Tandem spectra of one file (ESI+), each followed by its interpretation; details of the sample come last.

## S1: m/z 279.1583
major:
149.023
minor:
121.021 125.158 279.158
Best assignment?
C16H23O4+; most likely C16H22O4 as [M+H]+. No structure assigned. RT 31.6 min.
Assigned peaks: 279.158: C16H23O4+ precursor | 149.023: C8H5O3+ (C8H18O lost)
Candidates for C16H22O4 [M+H]+, with the chance of each: Diisobutyl phthalate, CC(C)COC(=O)c1ccccc1C(=O)OCC(C)C (26%) | Dibutyl phthalate, CCCCOC(=O)c1ccccc1C(=O)OCCCC (5%) | Octyl hydrogen phthalate, CCCCCCCCOC(=O)c1ccccc1C(=O)O (4%) | none of these (65%)

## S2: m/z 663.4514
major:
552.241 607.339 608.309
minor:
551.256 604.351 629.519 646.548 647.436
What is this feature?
Composition C42H64O4P+; not identified further. This scan alone may not settle the call. Much of the strong signal is not assigned to this ion. RT 31.7 min.

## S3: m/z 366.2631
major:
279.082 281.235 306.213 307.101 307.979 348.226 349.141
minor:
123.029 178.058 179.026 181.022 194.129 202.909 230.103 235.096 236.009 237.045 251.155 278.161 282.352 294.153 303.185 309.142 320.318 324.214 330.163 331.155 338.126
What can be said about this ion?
Tentative composition C21H36NO4+. This scan alone may not settle the call. Much of the strong signal is not assigned to this ion. RT 31.8 min.

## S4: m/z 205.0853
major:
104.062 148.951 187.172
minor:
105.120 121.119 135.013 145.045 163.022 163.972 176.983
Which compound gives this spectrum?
Tentative composition C12H13O3+. This scan alone may not settle the call. Much of the strong signal is not assigned to this ion. RT 31.8 min.

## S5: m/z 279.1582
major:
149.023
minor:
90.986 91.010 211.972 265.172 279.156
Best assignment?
Tentative composition C16H23O4+. RT 32.1 min.
Assigned peaks: 149.023: C8H5O3+ (C8H18O lost)
Candidates for C16H22O4 [M+H]+, with the chance of each: Octyl hydrogen phthalate, CCCCCCCCOC(=O)c1ccccc1C(=O)O (25%) | Diisobutyl phthalate, CC(C)COC(=O)c1ccccc1C(=O)OCC(C)C (3%) | Dibutyl phthalate, CCCCOC(=O)c1ccccc1C(=O)OCCCC (3%) | none of these (69%)

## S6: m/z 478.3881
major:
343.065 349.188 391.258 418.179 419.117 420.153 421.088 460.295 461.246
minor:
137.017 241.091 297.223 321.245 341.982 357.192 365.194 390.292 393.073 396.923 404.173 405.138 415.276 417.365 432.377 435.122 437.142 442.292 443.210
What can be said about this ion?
Tentative composition C29H52NO4+. This scan alone may not settle the call. Much of the strong signal is not assigned to this ion. RT 32.2 min.

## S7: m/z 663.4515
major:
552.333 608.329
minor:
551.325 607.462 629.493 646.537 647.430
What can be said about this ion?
Composition C42H64O4P+; not identified further. This scan alone may not settle the call. Much of the strong signal is not assigned to this ion. RT 32.2 min.

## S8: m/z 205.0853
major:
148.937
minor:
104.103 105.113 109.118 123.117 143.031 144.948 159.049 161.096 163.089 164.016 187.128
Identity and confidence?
Tentative composition C12H13O3+. This scan alone may not settle the call. Much of the strong signal is not assigned to this ion. RT 32.3 min.

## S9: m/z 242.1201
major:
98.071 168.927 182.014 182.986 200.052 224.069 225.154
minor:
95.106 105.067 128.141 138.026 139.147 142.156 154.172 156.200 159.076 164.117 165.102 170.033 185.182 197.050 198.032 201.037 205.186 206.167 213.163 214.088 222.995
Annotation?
Tentative composition C12H20NO2S+. This scan alone may not settle the call. Much of the strong signal is not assigned to this ion. RT 32.3 min.

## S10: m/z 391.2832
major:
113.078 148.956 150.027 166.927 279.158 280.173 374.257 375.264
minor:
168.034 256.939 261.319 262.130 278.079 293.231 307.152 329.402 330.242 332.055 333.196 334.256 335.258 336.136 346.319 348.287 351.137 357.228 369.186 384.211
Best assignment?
Tentative composition C24H39O4+. Much of the strong signal is not assigned to this ion. RT 32.4 min.

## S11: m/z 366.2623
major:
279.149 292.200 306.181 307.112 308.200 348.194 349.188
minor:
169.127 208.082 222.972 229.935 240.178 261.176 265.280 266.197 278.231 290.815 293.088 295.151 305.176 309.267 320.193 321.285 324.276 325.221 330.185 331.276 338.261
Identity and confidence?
Tentative composition C21H36NO4+. This scan alone may not settle the call. Much of the strong signal is not assigned to this ion. RT 32.7 min.

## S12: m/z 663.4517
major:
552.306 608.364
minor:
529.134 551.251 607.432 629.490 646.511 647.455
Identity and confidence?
Composition C42H64O4P+; not identified further. This scan alone may not settle the call. Much of the strong signal is not assigned to this ion. RT 32.9 min.

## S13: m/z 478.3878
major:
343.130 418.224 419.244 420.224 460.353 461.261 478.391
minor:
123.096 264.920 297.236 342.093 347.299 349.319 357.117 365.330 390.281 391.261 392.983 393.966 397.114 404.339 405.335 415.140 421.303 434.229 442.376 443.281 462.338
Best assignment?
Tentative composition C29H52NO4+. This scan alone may not settle the call. Much of the strong signal is not assigned to this ion. RT 32.9 min.

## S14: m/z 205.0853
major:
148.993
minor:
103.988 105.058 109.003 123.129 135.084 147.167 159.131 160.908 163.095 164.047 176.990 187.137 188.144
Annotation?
Tentative composition C12H13O3+. This scan alone may not settle the call. Much of the strong signal is not assigned to this ion. RT 33.0 min.

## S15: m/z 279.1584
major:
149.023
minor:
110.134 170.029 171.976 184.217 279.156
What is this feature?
C16H23O4+; most likely C16H22O4 as [M+H]+. No structure assigned. RT 33.2 min.
Assigned peaks: 149.023: C8H5O3+ (C8H18O lost)
Candidates for C16H22O4 [M+H]+, with the chance of each: Diisobutyl phthalate, CC(C)COC(=O)c1ccccc1C(=O)OCC(C)C (26%) | Dibutyl phthalate, CCCCOC(=O)c1ccccc1C(=O)OCCCC (5%) | Octyl hydrogen phthalate, CCCCCCCCOC(=O)c1ccccc1C(=O)O (5%) | none of these (64%)

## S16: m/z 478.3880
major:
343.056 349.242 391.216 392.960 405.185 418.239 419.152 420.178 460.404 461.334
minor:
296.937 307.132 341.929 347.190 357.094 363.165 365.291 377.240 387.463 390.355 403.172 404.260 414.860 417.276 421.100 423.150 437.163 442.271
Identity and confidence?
Tentative composition C29H52NO4+. This scan alone may not settle the call. Much of the strong signal is not assigned to this ion. RT 33.4 min.

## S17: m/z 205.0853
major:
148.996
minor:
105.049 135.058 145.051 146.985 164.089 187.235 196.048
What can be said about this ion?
Tentative composition C12H13O3+. This scan alone may not settle the call. Much of the strong signal is not assigned to this ion. RT 33.4 min.

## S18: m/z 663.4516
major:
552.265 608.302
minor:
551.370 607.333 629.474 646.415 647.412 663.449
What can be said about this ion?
Composition C42H64O4P+; not identified further. This scan alone may not settle the call. Much of the strong signal is not assigned to this ion. RT 33.6 min.

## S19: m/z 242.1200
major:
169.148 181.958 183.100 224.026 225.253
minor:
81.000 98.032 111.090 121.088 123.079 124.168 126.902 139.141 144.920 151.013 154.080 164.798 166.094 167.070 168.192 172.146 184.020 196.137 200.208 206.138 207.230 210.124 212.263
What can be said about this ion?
Tentative composition C12H20NO2S+. This scan alone may not settle the call. Much of the strong signal is not assigned to this ion. RT 33.7 min.

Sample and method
Instrument: LTQ Velos ETD
Study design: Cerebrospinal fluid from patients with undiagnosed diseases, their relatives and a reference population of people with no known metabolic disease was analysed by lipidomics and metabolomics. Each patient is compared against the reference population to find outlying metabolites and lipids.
Method: LC-MS/MS lipidomics, positive mode
Run type: blank
Study: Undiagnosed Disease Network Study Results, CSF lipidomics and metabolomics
